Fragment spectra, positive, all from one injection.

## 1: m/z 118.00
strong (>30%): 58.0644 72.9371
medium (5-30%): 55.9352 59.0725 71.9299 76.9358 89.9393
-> Reads as inorganic or metal-containing ion. RT = 315 s

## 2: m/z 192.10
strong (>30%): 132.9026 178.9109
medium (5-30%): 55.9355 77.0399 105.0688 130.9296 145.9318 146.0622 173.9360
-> Reads as inorganic or metal-containing ion. RT = 317 s

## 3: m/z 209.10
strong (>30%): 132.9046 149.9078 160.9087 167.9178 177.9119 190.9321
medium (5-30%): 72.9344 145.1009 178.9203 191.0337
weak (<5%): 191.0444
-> Reads as inorganic or metal-containing ion. RT = 318 s

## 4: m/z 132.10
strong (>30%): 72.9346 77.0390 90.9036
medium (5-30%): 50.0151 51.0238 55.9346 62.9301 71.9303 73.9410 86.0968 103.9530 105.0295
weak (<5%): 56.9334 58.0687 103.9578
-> Not annotated. The spectrum may be mixed. RT = 317 s

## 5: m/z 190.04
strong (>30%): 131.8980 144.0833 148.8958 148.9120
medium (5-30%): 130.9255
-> Reads as inorganic or metal-containing ion. A better scan would help confirm this. RT = 317 s

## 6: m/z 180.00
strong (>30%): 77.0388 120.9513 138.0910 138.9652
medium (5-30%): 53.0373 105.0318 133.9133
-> Reads as inorganic or metal-containing ion. A better scan would help confirm this. RT = 315 s

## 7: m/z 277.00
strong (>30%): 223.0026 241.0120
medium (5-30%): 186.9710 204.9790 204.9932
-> Reads as inorganic or metal-containing ion. A better scan would help confirm this. RT = 315 s

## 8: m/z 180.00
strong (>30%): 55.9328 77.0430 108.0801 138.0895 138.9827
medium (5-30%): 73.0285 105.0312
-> Reads as inorganic or metal-containing ion. A better scan would help confirm this. RT = 318 s

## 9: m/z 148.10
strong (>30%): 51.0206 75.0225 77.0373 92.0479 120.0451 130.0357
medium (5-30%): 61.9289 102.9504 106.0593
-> Reads as inorganic or metal-containing ion. A better scan would help confirm this. RT = 314 s

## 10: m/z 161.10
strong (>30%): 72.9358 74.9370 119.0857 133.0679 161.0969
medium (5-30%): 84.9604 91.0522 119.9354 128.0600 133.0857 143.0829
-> Reads as inorganic or metal-containing ion. A better scan would help confirm this. RT = 317 s

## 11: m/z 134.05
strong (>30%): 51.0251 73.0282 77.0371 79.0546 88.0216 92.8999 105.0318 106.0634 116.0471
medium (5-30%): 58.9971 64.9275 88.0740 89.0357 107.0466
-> Reads as inorganic or metal-containing ion. A better scan would help confirm this. RT = 317 s

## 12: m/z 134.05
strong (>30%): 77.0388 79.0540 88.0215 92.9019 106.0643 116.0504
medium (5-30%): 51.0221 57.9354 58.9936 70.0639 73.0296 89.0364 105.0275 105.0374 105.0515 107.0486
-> Reads as inorganic or metal-containing ion. A better scan would help confirm this. RT = 314 s

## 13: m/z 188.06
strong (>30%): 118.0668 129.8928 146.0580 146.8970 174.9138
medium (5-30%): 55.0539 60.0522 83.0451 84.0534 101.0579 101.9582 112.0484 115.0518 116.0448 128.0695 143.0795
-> Reads as inorganic or metal-containing ion. A better scan would help confirm this. RT = 316 s

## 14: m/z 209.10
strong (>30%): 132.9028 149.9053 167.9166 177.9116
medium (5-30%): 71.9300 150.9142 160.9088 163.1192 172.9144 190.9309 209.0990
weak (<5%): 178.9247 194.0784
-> Reads as inorganic or metal-containing ion. RT = 316 s

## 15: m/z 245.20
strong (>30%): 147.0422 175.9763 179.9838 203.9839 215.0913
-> Reads as inorganic or metal-containing ion. A better scan would help confirm this. RT = 316 s

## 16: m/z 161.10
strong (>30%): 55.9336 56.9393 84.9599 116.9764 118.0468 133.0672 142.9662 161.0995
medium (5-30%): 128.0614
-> Reads as inorganic or metal-containing ion. A better scan would help confirm this. RT = 315 s

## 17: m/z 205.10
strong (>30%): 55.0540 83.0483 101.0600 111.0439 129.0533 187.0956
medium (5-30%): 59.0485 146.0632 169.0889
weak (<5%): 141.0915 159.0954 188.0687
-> By mass alone: 101.0600 C5H9O2+, 55.0540 C4H7+. RT = 318 s

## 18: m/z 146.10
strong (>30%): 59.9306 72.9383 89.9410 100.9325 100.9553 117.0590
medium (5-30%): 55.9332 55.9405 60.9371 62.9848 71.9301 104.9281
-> Reads as inorganic or metal-containing ion. RT = 317 s

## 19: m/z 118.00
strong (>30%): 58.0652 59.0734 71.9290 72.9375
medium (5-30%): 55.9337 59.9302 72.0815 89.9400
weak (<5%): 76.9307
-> Reads as inorganic or metal-containing ion. RT = 318 s

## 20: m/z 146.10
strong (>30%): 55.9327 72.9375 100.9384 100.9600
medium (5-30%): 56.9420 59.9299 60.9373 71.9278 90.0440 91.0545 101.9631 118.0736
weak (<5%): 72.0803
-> Reads as inorganic or metal-containing ion. A better scan would help confirm this. RT = 315 s

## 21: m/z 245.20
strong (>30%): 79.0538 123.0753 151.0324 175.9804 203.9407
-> Reads as inorganic or metal-containing ion. A better scan would help confirm this. RT = 318 s

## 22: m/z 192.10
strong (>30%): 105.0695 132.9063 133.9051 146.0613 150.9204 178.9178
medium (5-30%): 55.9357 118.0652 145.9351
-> Reads as inorganic or metal-containing ion. A better scan would help confirm this. RT = 314 s

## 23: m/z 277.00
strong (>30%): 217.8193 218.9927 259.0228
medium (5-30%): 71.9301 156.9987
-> Reads as inorganic or metal-containing ion. A better scan would help confirm this. RT = 318 s

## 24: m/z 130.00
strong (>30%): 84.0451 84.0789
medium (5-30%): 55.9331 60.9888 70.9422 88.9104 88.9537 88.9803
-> Reads as inorganic or metal-containing ion. A better scan would help confirm this. RT = 315 s

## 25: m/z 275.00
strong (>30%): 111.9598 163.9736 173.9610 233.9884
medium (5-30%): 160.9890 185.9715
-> Reads as inorganic or metal-containing ion. A better scan would help confirm this. RT = 316 s

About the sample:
Source: Mus musculus
MS platform: ABI Sciex 5600 TripleTOF
Genotype: wild type
Treatment: none (chow diet)
Material: serum
Run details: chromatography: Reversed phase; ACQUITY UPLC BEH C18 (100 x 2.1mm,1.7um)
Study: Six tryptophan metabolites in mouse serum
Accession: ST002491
